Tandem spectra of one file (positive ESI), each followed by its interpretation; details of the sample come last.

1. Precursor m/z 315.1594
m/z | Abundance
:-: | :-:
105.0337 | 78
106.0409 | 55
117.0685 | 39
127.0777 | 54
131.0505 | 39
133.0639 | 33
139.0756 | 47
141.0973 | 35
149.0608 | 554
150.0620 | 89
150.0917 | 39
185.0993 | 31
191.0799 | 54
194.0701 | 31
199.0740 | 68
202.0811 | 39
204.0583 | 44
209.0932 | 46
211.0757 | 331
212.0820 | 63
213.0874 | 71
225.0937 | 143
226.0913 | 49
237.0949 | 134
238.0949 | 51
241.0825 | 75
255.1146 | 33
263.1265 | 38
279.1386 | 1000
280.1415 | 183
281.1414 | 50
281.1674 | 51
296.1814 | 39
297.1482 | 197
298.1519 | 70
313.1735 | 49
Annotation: Best ion formula, uncertain: C19H23O4+. This ion alone may not settle the call. Elutes at 169 s.
Peaks:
105.0337: C7H5O+
139.0756: C8H11O2+ loss of C11H12O2
211.0757: C14H11O2+ loss of C5H12O2
279.1386: C19H19O2+ loss of 2 H2O
297.1482: C19H21O3+ loss of H2O

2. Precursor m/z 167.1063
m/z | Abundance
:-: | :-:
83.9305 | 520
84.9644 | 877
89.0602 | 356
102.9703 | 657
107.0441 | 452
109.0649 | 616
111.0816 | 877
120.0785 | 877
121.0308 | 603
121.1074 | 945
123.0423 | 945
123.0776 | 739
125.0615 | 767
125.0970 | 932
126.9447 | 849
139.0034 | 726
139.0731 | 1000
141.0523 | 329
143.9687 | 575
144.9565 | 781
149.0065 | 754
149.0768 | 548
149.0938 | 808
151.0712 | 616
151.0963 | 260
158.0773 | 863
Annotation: Best ion formula, uncertain: C10H15O2+. Some main peaks are unassigned, so the spectrum may be mixed. Elutes at 81 s.

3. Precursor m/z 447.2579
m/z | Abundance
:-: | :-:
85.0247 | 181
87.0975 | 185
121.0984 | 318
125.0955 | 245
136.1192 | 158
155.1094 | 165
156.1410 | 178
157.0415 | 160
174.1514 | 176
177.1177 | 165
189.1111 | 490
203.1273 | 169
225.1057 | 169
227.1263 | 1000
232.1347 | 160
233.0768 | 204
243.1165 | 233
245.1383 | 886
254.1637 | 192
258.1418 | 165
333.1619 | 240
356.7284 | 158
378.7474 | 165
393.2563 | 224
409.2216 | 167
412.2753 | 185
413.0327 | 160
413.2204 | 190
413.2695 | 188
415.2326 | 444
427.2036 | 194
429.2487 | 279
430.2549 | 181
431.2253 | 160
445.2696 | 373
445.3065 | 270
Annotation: Losses from the precursor: CH4O to 415.2326, H2S to 413.2695. Elutes at 261 s.

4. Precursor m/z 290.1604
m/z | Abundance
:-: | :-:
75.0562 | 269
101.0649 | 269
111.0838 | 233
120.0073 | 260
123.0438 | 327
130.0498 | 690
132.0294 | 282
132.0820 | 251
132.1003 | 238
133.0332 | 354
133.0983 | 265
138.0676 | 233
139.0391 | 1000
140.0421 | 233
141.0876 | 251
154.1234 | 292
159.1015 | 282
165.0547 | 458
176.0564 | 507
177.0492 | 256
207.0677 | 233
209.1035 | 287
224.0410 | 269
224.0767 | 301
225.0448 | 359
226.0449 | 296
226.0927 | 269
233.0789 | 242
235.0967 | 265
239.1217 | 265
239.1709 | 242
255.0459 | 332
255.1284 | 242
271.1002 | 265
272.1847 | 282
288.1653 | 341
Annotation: Best ion formula, uncertain: C13H24NO6+. Some main peaks are unassigned, so the spectrum may be mixed. Elutes at 116 s.

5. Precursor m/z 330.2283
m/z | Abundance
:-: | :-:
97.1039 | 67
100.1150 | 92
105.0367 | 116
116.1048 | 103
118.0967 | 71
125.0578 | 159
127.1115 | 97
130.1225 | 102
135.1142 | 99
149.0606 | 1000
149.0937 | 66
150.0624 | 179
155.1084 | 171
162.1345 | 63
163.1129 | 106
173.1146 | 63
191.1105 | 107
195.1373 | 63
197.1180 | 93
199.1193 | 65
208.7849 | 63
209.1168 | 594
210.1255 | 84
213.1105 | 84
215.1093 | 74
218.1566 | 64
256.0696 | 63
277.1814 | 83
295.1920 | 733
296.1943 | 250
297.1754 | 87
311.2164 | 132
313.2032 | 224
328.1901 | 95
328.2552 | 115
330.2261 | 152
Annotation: Composition C17H32NO5+; not identified further. Elutes at 233 s.

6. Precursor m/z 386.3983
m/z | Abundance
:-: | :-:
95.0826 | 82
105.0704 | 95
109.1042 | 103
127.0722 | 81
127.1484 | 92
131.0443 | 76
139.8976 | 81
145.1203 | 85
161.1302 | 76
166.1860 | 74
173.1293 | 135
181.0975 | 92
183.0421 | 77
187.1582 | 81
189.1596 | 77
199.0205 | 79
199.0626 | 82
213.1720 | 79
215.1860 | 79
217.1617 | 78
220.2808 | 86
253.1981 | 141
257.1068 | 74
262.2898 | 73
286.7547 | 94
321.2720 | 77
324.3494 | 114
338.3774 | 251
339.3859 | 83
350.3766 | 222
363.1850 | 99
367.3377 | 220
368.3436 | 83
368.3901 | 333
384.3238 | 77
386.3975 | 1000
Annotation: Losses from the precursor: 2 H2O to 350.3766. Ranked ion formulas (unconfirmed): C24H52NO2+ 0.62. Top candidate: [M+H]+ of C24H51NO2. Under C24H52NO2+: fragments: 368.3901 C24H50NO+, 350.3766 C24H48N+, 338.3774 C23H48N+, 127.1484 C9H19+. Elutes at 451 s.

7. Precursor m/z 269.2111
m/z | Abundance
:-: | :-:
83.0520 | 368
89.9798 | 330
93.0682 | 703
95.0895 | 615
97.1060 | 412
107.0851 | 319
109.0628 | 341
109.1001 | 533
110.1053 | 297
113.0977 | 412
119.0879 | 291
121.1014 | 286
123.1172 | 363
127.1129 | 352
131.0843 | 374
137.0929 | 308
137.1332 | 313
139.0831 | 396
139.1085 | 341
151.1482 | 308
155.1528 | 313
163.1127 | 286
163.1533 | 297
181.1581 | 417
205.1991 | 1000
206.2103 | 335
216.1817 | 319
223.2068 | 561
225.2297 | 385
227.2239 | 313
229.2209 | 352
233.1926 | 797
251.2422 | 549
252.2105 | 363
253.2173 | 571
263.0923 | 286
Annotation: Composition C16H29O3+; not identified further. A better scan would help confirm this. Some main peaks are unassigned, so the spectrum may be mixed. Elutes at 366 s.

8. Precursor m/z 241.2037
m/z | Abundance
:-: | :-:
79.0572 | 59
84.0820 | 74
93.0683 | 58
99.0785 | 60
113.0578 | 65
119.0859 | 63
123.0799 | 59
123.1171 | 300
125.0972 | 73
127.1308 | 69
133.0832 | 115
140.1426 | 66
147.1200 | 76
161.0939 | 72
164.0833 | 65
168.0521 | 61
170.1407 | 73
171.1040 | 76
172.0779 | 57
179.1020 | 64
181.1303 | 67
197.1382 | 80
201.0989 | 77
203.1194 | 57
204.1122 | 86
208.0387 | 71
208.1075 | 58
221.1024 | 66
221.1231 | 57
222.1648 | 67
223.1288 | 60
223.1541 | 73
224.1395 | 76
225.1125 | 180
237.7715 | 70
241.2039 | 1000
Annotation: No annotation. Elutes at 217 s.

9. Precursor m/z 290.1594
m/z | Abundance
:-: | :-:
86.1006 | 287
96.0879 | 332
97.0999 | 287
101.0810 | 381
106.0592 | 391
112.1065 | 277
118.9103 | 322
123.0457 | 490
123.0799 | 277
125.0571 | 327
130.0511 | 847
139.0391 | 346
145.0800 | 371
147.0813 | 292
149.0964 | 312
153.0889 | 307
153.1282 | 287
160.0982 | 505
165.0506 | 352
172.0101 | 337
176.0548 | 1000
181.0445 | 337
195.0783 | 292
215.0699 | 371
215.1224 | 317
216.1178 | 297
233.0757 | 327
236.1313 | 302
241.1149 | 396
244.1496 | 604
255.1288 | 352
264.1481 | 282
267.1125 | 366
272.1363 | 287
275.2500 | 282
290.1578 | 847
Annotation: Small ions: 153.1282 C10H17O+, 149.0964 C10H13O+. Elutes at 142 s.

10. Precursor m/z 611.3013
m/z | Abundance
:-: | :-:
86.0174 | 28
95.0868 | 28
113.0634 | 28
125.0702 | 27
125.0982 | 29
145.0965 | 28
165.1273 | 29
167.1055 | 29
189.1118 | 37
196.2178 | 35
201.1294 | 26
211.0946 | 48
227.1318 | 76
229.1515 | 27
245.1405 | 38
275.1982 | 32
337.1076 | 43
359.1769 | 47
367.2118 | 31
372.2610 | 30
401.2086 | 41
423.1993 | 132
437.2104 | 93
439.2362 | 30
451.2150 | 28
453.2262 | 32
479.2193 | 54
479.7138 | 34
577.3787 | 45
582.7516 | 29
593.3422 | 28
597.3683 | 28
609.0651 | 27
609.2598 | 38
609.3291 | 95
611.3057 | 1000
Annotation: Composition C29H48NaO12+; not identified further. This ion alone may not settle the call. Elutes at 308 s.

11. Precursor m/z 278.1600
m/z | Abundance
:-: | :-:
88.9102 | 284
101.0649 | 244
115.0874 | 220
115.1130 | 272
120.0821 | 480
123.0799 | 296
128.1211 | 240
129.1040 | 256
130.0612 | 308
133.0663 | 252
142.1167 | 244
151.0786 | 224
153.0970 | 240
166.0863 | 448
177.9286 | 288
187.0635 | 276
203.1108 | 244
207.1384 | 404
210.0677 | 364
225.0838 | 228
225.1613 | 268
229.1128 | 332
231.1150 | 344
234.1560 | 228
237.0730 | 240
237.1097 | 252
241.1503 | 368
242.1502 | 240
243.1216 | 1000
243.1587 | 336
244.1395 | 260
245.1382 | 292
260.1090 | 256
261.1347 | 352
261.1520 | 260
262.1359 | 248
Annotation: Losses from the precursor: H2O + NH3 to 243.1216. Small ions: 115.0874 C5H11N2O+. Elutes at 150 s.

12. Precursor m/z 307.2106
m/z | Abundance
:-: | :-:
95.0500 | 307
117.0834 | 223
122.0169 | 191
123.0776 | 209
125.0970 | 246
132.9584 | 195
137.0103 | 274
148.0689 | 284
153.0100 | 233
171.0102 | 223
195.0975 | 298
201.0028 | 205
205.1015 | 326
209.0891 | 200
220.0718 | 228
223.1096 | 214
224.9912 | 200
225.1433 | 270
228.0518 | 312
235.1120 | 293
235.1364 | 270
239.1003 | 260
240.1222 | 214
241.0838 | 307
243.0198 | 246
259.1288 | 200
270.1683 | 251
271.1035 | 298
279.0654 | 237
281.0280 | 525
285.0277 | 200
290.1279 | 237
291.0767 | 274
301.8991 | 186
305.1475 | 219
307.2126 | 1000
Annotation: Small ions: 125.0970 C8H13O+, 95.0500 C6H7O+. Elutes at 82 s.

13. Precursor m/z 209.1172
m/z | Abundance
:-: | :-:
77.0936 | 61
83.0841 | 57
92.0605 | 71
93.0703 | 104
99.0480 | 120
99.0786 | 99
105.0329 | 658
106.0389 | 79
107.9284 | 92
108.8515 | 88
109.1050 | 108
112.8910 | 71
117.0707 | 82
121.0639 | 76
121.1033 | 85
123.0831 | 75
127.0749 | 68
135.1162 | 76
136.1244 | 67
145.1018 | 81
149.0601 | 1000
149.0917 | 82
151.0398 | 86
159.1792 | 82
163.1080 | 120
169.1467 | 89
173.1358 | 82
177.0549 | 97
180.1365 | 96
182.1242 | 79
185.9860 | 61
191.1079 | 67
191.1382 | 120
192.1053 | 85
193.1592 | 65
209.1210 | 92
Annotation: C12H17O3+; most likely C12H16O3 as [M+H]+. No structure assigned. Elutes at 226 s.
Candidates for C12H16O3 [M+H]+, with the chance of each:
2-propan-2-yloxyethyl benzoate, CC(C)OCCOC(=O)c1ccccc1, p=0.07
4-(2,3-dihydro-1,4-benzodioxin-6-yl)butan-2-ol, CC(O)CCc1ccc2c(c1)OCCO2, p=0.03
something else, p=0.90
Peaks:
93.0703: C7H9+ loss of C5H8O3
105.0329: C7H5O+ loss of C5H12O2
117.0707: C9H9+ loss of C3H8O3
121.0639: C8H9O+ loss of C4H8O2
127.0749: C7H11O2+ loss of C5H6O
135.1162: C10H15+ loss of C2H2O3
145.1018: C11H13+ loss of CH2O2 + H2O
149.0601: C9H9O2+ loss of C3H8O
151.0398: C8H7O3+ loss of C4H10
191.1079: C12H15O2+ loss of H2O

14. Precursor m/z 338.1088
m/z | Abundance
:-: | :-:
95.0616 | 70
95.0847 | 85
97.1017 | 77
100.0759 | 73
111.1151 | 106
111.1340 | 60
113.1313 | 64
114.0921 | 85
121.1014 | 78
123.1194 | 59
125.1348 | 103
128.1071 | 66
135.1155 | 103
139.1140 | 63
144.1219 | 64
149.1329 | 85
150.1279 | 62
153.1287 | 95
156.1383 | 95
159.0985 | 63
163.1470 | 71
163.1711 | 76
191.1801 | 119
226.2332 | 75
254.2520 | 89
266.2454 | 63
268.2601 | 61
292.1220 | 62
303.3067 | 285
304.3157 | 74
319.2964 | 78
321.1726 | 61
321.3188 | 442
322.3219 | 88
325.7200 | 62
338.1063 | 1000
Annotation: Small ions: 121.1014 C9H13+, 114.0921 C6H12NO+, 97.1017 C7H13+, 95.0847 C7H11+. Elutes at 511 s.

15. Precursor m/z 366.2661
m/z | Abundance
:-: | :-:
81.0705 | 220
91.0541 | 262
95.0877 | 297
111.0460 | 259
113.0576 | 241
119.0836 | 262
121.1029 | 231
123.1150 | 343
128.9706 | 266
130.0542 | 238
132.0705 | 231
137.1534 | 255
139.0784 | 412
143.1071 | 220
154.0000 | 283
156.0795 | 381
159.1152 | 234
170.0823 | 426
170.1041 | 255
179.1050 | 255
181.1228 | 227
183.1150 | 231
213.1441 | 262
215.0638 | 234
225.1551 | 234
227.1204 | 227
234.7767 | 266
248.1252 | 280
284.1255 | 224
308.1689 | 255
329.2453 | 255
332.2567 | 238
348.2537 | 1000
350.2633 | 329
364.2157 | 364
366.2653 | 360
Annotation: Best ion formula, uncertain: C21H36NO4+. Some main peaks are unassigned, so the spectrum may be mixed. Elutes at 307 s.

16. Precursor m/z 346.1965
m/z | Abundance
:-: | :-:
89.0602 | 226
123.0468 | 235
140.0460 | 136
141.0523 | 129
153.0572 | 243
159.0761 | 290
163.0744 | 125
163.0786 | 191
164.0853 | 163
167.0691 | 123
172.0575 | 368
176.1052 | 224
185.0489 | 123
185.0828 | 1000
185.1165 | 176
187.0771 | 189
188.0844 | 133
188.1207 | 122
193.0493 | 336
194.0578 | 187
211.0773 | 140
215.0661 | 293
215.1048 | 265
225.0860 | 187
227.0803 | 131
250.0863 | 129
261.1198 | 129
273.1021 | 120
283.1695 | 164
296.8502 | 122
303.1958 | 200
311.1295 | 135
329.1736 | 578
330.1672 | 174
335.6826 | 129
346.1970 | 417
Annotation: Small ions: 159.0761 C6H11N2O3+, 89.0602 C4H9O2+. Possible markers: 89.0602 (polyethylene glycol unit). Elutes at 127 s.

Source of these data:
Species: Homo sapiens
Acquired on: maXis
Preparation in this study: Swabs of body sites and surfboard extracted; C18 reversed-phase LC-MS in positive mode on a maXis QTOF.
Sample: material: skin swab: Ear; method: C18 reversed phase, positive mode, maXis
Data set: Surferbiome Ireland
Tags: surfer, american gut
